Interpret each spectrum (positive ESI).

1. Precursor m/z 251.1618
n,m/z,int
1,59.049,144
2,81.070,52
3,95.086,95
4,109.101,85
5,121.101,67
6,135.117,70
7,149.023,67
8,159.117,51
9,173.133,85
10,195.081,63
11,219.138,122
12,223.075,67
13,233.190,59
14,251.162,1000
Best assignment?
Tentative composition C13H24NaO3+. (p = 0.67). Eluted at 1257 s.
Annotated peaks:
- m/z 59.049 C3H7O+
- m/z 81.070 C6H9+
- m/z 95.086 C7H11+
- m/z 109.101 C8H13+
- m/z 121.101 C9H13+
- m/z 135.117 C10H15+
- m/z 159.117 C12H15+
- m/z 173.133 C13H17+
- m/z 251.162 C13H24NaO3+ (precursor)

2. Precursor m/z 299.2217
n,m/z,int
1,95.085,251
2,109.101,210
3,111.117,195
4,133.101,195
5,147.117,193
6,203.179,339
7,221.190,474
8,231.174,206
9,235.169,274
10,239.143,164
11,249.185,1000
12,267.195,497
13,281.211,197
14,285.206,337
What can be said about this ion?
Tentatively the lipid FA 16:2;O2 methyl ester (C17H30O4, [M+H]+). (p = 0.51). Eluted at 1258 s.
Annotated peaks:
- m/z 95.085 C7H11+
- m/z 109.101 C8H13+
- m/z 111.117 C8H15+
- m/z 133.101 C10H13+
- m/z 147.117 C11H15+
- m/z 203.179 C15H23+
- m/z 221.190 C15H25O+
- m/z 231.174 C16H23O+
- m/z 235.169 C15H23O2+
- m/z 249.185 C16H25O2+
- m/z 267.195 C16H27O3+
- m/z 281.211 C17H29O3+
- m/z 285.206 C16H29O4+

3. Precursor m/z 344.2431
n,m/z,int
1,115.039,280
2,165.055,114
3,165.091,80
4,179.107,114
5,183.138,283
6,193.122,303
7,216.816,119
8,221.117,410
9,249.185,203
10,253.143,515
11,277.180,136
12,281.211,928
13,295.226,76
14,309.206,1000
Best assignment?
C18H34NO5+; most likely C18H30O5 as [M+NH4]+. No structure assigned. (p = 0.85). Eluted at 1260 s.
Annotated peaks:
- m/z 115.039 C5H7O3+
- m/z 165.055 C9H9O3+
- m/z 165.091 C10H13O2+
- m/z 179.107 C11H15O2+
- m/z 183.138 C11H19O2+
- m/z 249.185 C16H25O2+
- m/z 277.180 C17H25O3+
- m/z 281.211 C17H29O3+
- m/z 309.206 C18H29O4+

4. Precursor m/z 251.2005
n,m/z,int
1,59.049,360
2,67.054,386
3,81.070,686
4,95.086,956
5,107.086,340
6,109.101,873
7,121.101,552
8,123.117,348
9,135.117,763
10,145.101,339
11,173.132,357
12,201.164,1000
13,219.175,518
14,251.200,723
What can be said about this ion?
Tentatively the lipid FA 15:3 methyl ester (C16H26O2, [M+H]+). (p = 0.58). Eluted at 1261 s.
Annotated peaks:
- m/z 59.049 C3H7O+
- m/z 67.054 C5H7+
- m/z 81.070 C6H9+
- m/z 95.086 C7H11+
- m/z 107.086 C8H11+
- m/z 109.101 C8H13+
- m/z 121.101 C9H13+
- m/z 123.117 C9H15+
- m/z 135.117 C10H15+
- m/z 173.132 C13H17+
- m/z 201.164 C15H21+
- m/z 219.175 C15H23O+
- m/z 251.200 C16H27O2+ (precursor)

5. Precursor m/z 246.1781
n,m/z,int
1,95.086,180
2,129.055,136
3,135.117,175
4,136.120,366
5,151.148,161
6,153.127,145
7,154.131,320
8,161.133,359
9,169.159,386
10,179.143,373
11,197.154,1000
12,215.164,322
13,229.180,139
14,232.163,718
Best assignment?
Tentative composition C13H25O4+. What was isolated is the M+1 isotope of that ion. (p = 0.63). Eluted at 1264 s.

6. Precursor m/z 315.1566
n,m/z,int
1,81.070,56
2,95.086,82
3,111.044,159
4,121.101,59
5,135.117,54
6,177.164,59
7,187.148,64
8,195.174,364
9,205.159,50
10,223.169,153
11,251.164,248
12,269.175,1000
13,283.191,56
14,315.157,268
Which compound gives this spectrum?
C17H24NaO4+; most likely C17H24O4 as [M+Na]+. No structure assigned. Eluted at 1264 s.

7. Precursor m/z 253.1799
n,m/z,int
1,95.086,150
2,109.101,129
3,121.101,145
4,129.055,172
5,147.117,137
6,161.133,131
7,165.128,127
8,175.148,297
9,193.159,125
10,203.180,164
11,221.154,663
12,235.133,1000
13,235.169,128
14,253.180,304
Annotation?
C15H25O3+; most likely C15H24O3 as [M+H]+. No structure assigned. (p = 0.86). Eluted at 1265 s.
Annotated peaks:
- m/z 95.086 C7H11+
- m/z 109.101 C8H13+
- m/z 121.101 C9H13+
- m/z 129.055 C6H9O3+
- m/z 147.117 C11H15+
- m/z 161.133 C12H17+
- m/z 165.128 C11H17O+
- m/z 175.148 C13H19+
- m/z 193.159 C13H21O+
- m/z 221.154 C14H21O2+
- m/z 235.169 C15H23O2+
- m/z 253.180 C15H25O3+ (precursor)

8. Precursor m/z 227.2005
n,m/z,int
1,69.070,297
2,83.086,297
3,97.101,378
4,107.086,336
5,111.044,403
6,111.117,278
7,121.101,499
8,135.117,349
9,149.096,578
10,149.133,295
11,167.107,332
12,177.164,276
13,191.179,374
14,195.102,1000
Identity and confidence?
C14H27O2+; most likely C14H26O2 as [M+H]+. No structure assigned. (p = 0.86). Eluted at 1266 s.
Annotated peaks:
- m/z 69.070 C5H9+
- m/z 83.086 C6H11+
- m/z 97.101 C7H13+
- m/z 107.086 C8H11+
- m/z 111.117 C8H15+
- m/z 121.101 C9H13+
- m/z 149.133 C11H17+
- m/z 177.164 C13H21+
- m/z 191.179 C14H23+

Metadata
Source given for the study: environmental samples
Extract: PPL solid-phase extraction
Method: laboratory 24
Material: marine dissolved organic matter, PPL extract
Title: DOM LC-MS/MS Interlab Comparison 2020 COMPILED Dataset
